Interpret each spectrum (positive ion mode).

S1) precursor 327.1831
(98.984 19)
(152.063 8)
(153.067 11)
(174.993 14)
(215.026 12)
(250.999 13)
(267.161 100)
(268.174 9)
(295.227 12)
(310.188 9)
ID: Neutral losses: C2H4O2 to 267.161. Ranked ion formulas (unconfirmed): C16H28N2O3P+ (score 0.12, explains 35%). Retention 1.5 min.

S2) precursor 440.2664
(71.087 7)
(113.133 6) <C8H17+>
(180.979 59) <C4H5O6S+>
(198.990 48) <C4H7O7S+>
(274.279 7)
(311.115 29) <C12H23O7S+>
(339.212 6)
(423.246 51)
(423.328 24)
(440.269 100) <C20H42NO7S+ (precursor)>
ID: Tentatively Docusate, CCCCC(CC)COC(=O)CC(C(=O)OCC(CC)CCCC)S(=O)(=O)O (C20H38O7S, [M+NH4]+). Likely class: Fatty Acyls. This scan alone may not settle the call. Estimated probability 0.63. Retention 1.0 min.
Structure candidates for C20H38O7S [M+NH4]+, most likely first: Docusate, CCCCC(CC)COC(=O)CC(C(=O)OCC(CC)CCCC)S(=O)(=O)O (63%); 1,4-dioctoxy-1,4-dioxobutane-2-sulfonic acid, CCCCCCCCOC(=O)CC(C(=O)OCCCCCCCC)S(=O)(=O)O (3%); something else (34%)

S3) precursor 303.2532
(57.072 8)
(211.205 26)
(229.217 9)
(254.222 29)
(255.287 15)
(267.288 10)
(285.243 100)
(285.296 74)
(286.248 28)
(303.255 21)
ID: A weak lead: MG 14:0, C17H34O4, [M+H]+. Retention 1.7 min.

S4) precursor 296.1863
(121.028 3)
(149.023 100) <C8H5O3+>
(205.086 18)
(279.159 21) <C16H23O4+ (loss of NH3)>
ID: [M+NH4]+ of C16H22O4; probably Dibutyl phthalate, CCCCOC(=O)c1ccccc1C(=O)OCCCC or a near isomer. Likely class: Benzene and substituted derivatives. Estimated probability 0.90. Retention 1.5 min.
Structure candidates for C16H22O4 [M+NH4]+, most likely first: Dibutyl phthalate, CCCCOC(=O)c1ccccc1C(=O)OCCCC (45%); Diisobutyl phthalate, CC(C)COC(=O)c1ccccc1C(=O)OCC(C)C (3%); something else (52%)

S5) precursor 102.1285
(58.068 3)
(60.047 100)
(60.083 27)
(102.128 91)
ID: Tentative composition C6H16N+. Retention 1.8 min.

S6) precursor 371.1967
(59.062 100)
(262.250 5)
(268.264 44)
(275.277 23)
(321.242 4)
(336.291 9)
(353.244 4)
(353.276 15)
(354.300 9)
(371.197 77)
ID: The ion is C21H27N2O4+. Another ion of the same compound would help confirm this. Retention 1.0 min.

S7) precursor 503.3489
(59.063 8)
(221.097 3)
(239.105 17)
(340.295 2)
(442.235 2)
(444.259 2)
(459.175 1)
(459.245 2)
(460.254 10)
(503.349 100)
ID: The ion is C29H47N2O5+. Another ion of the same compound would help confirm this. Retention 1.8 min.

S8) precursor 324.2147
(149.024 37) <C8H5O3+>
(205.085 16)
(266.100 5)
(279.098 4)
(279.159 28) <C16H23O4+ (loss of C2H7N)>
(282.187 4)
(289.161 5)
(289.209 6)
(307.227 7)
(324.217 100) <C18H30NO4+ (precursor)>
ID: Tentative composition C18H30NO4+. This scan alone may not settle the call. Estimated probability 0.86. Retention 1.3 min.
Structure candidates for C18H26O4 [M+NH4]+, most likely first: Dipentyl phthalate, CCCCCOC(=O)c1ccccc1C(=O)OCCCCC (7%); 1-O-butyl 4-O-hexyl benzene-1,4-dicarboxylate, CCCCCCOC(=O)c1ccc(C(=O)OCCCC)cc1 (4%); something else (89%)

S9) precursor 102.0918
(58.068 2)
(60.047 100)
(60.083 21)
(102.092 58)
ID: Tentative composition C5H12NO+. Retention 1.3 min.

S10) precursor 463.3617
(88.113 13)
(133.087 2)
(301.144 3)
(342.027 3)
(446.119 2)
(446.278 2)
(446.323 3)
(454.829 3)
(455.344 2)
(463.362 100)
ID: By mass alone: 133.087 C6H13O3+, 88.113 C5H14N+. Retention 1.4 min.

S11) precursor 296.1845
(121.028 3)
(149.023 100) <C8H5O3+>
(205.086 16)
(279.159 19) <C16H23O4+ (loss of NH3)>
ID: [M+NH4]+ of C16H22O4; probably Dibutyl phthalate, CCCCOC(=O)c1ccccc1C(=O)OCCCC or a near isomer. Likely class: Benzene and substituted derivatives. Estimated probability 0.90. Retention 1.8 min.
Structure candidates for C16H22O4 [M+NH4]+, most likely first: Dibutyl phthalate, CCCCOC(=O)c1ccccc1C(=O)OCCCC (45%); Diisobutyl phthalate, CC(C)COC(=O)c1ccccc1C(=O)OCC(C)C (3%); something else (52%)

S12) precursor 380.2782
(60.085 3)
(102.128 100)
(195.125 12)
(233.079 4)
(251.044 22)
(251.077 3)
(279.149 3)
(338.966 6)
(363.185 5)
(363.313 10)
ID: By mass alone: 102.128 C6H16N+. Ranked ion formulas (unconfirmed): C22H38NO4+ (score 0.13, explains 35%). Retention 1.4 min.

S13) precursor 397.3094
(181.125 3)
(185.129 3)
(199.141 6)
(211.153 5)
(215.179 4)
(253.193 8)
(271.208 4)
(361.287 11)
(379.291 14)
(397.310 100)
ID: Tentative composition C27H41O2+. Retention 1.4 min.

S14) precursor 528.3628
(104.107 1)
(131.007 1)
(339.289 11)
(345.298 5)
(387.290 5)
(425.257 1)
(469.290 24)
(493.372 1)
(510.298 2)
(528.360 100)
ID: Neutral losses: C3H9N to 469.290. By mass alone: 104.107 C5H14NO+. Retention 1.6 min.

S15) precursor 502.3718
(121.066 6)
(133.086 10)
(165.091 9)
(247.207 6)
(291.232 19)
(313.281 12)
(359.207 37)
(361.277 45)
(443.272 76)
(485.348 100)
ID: Tentative composition C27H52NO7+. This scan alone may not settle the call. Retention 1.5 min.

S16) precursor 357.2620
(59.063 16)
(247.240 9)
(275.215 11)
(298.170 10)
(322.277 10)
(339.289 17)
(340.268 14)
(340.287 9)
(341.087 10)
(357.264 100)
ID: Unassigned. Retention 1.4 min.

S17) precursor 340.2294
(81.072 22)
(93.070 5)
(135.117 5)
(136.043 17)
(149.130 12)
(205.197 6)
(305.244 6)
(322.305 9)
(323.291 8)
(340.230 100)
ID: Tentative composition C19H34NO2S+. This scan alone may not settle the call. Retention 1.9 min.

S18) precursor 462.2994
(149.129 6)
(205.194 5) <C15H25+>
(290.280 9)
(301.215 100) <C20H29O2+>
(308.289 11)
(319.231 16)
(427.304 6)
(444.288 9) <C23H43NO5P+ (loss of H2O)>
(445.295 63)
(462.299 77) <C23H45NO6P+ (precursor)>
ID: Tentative composition C23H45NO6P+. The call may need more than this one scan. Estimated probability 0.51. Retention 1.6 min.

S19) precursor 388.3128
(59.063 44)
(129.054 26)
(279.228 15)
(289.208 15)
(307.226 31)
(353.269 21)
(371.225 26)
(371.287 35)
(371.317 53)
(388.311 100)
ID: Neutral losses: NH3 to 371.287. Retention 1.6 min.

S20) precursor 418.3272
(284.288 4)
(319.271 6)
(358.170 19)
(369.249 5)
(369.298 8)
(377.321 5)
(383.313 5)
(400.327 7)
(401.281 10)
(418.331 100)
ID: No confident match or formula. Retention 1.8 min.

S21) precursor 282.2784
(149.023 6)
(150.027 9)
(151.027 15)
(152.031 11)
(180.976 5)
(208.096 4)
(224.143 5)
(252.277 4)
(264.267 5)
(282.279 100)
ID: Tentative composition C18H36NO+. Retention 1.8 min.

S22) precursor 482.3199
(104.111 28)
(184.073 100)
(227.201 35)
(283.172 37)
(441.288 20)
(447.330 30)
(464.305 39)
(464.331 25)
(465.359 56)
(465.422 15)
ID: No annotation. Retention 1.3 min.

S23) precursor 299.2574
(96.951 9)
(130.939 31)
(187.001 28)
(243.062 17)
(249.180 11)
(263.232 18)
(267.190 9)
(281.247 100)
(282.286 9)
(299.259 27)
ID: The ion is C18H35O3+. This scan alone may not settle the call. Retention 1.0 min.

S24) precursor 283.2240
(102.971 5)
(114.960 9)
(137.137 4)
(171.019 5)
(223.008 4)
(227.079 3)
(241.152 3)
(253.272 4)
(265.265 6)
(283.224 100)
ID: Not annotated. Retention 1.6 min.

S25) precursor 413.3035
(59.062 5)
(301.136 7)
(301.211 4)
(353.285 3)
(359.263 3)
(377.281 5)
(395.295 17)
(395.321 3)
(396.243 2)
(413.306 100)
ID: Tentative composition C27H41O3+. Retention 1.9 min.

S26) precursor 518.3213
(86.097 1)
(146.981 6) <C2H5NaO4P+>
(159.063 5) <C5H12NaO4+>
(313.276 9) <C22H35N+•>
(381.300 10) <C23H41O4+>
(441.323 4)
(459.248 30) <C21H41NaO7P+ (loss of C3H9N)>
(483.349 1)
(501.336 1)
(518.321 100) <C24H50NNaO7P+ (precursor)>
ID: Likely the lipid LPC 16:0 (C24H50NO7P, [M+Na]+). Estimated probability 0.76. Retention 1.4 min.

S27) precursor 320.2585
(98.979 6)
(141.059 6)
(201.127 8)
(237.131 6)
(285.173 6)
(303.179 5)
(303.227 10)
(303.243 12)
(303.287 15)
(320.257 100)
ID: The ion is C20H34NO2+. Retention 1.4 min.

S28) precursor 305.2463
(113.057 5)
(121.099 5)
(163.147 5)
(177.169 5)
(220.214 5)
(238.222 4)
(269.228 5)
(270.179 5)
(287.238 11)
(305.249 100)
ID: Tentative composition C20H33O2+. Retention 1.9 min.

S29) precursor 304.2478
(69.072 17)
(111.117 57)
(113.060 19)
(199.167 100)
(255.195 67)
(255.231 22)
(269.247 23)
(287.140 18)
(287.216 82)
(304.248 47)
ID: Tentative composition C16H34NO4+. Retention 1.6 min.

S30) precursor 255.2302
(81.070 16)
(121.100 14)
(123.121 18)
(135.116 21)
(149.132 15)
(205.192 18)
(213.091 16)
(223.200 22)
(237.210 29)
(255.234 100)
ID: By mass alone: 81.070 C6H9+. Retention 1.4 min.

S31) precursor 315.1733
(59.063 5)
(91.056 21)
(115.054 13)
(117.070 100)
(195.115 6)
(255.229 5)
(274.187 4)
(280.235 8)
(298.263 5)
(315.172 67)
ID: By mass alone: 117.070 C9H9+, 115.054 C9H7+. Retention 1.5 min.

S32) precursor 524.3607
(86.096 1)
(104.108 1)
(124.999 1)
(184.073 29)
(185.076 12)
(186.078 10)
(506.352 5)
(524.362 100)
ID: The ion is C26H53NO7P+. Likely class: Glycerophospholipids. The selected precursor is its M+2 isotope peak. Estimated probability 0.95. Retention 1.6 min.

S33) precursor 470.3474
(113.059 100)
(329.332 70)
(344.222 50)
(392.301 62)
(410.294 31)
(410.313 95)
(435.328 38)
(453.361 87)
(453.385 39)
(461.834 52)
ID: Neutral losses: C6H6 to 392.301. Retention 1.8 min.

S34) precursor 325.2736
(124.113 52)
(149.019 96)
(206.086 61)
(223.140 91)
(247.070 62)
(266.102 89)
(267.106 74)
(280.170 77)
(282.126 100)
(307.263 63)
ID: Neutral losses: H2O to 307.263. By mass alone: 124.113 C8H14N+. Retention 1.4 min.

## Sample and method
Source: Mus musculus
Method: QTOF positive mode
Material: macrophages
Treatment: palmitate + oleate
Genotype: wild type
Study: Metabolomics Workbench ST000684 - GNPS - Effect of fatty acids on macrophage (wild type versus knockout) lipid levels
